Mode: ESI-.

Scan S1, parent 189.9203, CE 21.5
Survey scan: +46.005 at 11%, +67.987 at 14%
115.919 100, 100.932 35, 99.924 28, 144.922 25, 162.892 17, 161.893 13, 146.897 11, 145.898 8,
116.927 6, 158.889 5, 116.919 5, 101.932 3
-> Likely inorganic or metal-containing ion. (p = 0.80). tR 1060 s.

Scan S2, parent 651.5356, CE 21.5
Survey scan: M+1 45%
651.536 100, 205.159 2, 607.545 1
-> C43H71O4-; most likely C43H72O4 as [M-H]-. No structure assigned. (p = 0.82). tR 1061 s.
Annotated peaks: m/z 205.159 C14H21O-; m/z 607.545 C42H71O2- (loss of CO2); m/z 651.536 C43H71O4- (precursor)

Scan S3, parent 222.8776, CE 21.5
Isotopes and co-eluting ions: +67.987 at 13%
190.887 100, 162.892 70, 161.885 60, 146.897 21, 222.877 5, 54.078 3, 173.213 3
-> Likely inorganic or metal-containing ion. (p = 0.80). tR 1060 s.

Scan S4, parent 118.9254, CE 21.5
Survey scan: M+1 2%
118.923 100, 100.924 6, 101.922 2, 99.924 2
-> Likely inorganic or metal-containing ion. (p = 0.80). tR 1060 s.

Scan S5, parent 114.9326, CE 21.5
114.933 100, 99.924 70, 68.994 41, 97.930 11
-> Likely inorganic or metal-containing ion. A better scan would help confirm this. (p = 0.78). tR 1059 s.

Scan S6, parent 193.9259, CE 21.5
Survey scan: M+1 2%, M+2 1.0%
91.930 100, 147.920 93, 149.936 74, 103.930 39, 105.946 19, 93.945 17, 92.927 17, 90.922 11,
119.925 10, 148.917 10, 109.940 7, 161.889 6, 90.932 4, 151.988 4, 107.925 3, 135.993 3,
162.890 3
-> Likely inorganic or metal-containing ion. (p = 0.80). tR 1061 s.

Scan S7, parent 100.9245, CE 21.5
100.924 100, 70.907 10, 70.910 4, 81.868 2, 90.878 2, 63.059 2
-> Likely inorganic or metal-containing ion. (p = 0.65) The spectrum may be mixed. tR 1059 s.

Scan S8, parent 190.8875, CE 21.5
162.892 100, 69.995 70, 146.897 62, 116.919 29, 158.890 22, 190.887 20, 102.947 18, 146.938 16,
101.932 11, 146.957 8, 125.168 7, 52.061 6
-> Likely inorganic or metal-containing ion. (p = 0.80) The spectrum may be mixed. tR 1058 s.

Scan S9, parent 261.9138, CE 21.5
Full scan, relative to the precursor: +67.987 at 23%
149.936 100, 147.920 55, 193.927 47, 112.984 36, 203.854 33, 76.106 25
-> Likely inorganic or metal-containing ion. (p = 0.80). tR 1060 s.

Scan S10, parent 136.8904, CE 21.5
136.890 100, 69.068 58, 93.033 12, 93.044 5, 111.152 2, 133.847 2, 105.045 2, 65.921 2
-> Likely inorganic or metal-containing ion. A better scan would help confirm this. (p = 0.78). tR 1062 s.

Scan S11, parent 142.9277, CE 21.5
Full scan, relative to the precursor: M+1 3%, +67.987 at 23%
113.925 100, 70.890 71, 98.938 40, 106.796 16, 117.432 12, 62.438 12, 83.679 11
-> Likely inorganic or metal-containing ion. (p = 0.80). tR 1062 s.

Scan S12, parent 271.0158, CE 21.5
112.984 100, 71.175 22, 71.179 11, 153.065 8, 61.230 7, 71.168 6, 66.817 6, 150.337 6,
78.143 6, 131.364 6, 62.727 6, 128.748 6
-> Likely inorganic or metal-containing ion. A better scan would help confirm this. (p = 0.78). tR 1059 s.

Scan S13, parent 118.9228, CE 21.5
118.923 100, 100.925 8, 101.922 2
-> Likely inorganic or metal-containing ion. A better scan would help confirm this. (p = 0.78). tR 1057 s.

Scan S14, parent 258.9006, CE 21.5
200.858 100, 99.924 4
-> Likely inorganic or metal-containing ion. A better scan would help confirm this. (p = 0.78). tR 1062 s.

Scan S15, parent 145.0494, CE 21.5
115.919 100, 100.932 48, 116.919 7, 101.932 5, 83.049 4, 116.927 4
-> Likely inorganic or metal-containing ion. (p = 0.80) The spectrum may be mixed. tR 1058 s.

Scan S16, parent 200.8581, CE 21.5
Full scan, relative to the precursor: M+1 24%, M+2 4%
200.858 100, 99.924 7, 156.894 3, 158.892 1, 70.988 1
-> Likely inorganic or metal-containing ion. (p = 0.80). tR 1060 s.

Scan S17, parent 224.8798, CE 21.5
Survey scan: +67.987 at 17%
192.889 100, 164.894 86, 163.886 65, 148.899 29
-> Likely inorganic or metal-containing ion. (p = 0.80). tR 1060 s.

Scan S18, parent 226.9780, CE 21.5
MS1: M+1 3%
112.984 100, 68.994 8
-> Likely inorganic or metal-containing ion. A better scan would help confirm this. (p = 0.78). tR 1061 s.

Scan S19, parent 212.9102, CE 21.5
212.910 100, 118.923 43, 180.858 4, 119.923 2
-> Likely inorganic or metal-containing ion. (p = 0.80). tR 1058 s.

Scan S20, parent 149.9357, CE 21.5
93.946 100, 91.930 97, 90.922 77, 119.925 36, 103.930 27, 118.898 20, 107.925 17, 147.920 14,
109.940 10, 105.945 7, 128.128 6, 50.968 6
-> Likely inorganic or metal-containing ion. (p = 0.80). tR 1059 s.

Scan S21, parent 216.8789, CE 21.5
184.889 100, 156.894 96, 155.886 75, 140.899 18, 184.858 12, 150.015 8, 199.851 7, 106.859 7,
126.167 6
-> Likely inorganic or metal-containing ion. (p = 0.80). tR 1061 s.

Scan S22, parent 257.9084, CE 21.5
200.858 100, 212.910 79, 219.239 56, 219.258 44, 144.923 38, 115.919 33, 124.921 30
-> Likely inorganic or metal-containing ion. (p = 0.80). tR 1058 s.

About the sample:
Organism: Solanum lycopersicum
Instrument: Thermo Q Exactive Plus Orbitrap
Method: C30 reversed phase, negative mode
Extract: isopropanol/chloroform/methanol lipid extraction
Treatment: hypoxia (48 h waterlogging)
Strain: Moneymaker
Material: roots
This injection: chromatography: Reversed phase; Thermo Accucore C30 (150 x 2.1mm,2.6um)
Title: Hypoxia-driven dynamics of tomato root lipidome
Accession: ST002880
